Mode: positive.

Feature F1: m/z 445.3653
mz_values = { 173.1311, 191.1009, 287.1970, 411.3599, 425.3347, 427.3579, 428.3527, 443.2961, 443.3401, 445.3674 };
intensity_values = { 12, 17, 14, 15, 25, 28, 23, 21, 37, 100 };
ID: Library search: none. No formula scored well. RT = 6.9 min

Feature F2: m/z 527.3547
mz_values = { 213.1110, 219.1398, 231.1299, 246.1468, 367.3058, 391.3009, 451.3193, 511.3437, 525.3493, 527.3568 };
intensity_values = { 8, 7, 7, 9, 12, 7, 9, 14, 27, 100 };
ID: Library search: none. No formula scored well. RT = 7.2 min

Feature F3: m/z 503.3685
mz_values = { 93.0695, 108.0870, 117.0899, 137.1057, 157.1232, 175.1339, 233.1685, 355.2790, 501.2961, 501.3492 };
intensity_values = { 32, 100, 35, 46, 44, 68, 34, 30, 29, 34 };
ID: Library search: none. No formula scored well. Fragments with one fitting formula: 157.1232 C9H17O2+, 93.0695 C7H9+. RT = 7.3 min

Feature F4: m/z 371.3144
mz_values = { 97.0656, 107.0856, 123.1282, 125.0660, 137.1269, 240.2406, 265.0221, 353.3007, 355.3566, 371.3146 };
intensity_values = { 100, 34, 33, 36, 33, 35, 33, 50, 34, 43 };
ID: Tentative composition C22H43O4+. This scan alone may not settle the call. Much of the strong signal is not assigned to this ion. RT = 7.5 min

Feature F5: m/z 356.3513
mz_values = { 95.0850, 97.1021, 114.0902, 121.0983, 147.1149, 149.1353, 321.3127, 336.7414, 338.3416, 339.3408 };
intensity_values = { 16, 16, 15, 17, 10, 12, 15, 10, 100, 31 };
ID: Tentative composition C22H46NO2+. Confidence 0.80. RT = 7.5 min

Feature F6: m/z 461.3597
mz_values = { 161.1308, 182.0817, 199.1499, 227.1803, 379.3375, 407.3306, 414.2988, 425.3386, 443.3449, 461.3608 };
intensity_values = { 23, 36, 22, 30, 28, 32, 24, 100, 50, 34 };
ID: Ion formula C29H49O4+; adduct and structure open. This scan alone may not settle the call. RT = 7.5 min

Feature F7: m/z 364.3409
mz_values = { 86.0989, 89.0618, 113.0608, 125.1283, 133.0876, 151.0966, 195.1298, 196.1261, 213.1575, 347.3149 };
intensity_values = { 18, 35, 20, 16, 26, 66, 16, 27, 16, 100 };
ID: Tentative composition C20H46NO4+. This scan alone may not settle the call. Much of the strong signal is not assigned to this ion. RT = 7.8 min

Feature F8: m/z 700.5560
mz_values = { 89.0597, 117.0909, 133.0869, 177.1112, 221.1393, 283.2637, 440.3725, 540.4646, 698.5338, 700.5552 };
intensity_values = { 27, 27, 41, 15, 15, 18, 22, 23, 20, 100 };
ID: Tentative composition C36H78NO11+. RT = 8.3 min

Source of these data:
Listed for the study as a whole: Homo sapiens, environmental samples
Mass spectrometer: maXis
Preparation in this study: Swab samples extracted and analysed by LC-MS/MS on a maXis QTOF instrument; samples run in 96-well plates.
Study design: Untargeted MS/MS of swabs from human skin (hand) and from surfaces in their homes (walls and floors of living room, bedroom, kitchen, bathroom) in Amazon cities. The design allows comparing body skin with house surfaces and surfaces between rooms and cities.
Material: house wall surface
Study: Amazon skin and environmental samples
Tags: Amazon, skin, environment
Accession: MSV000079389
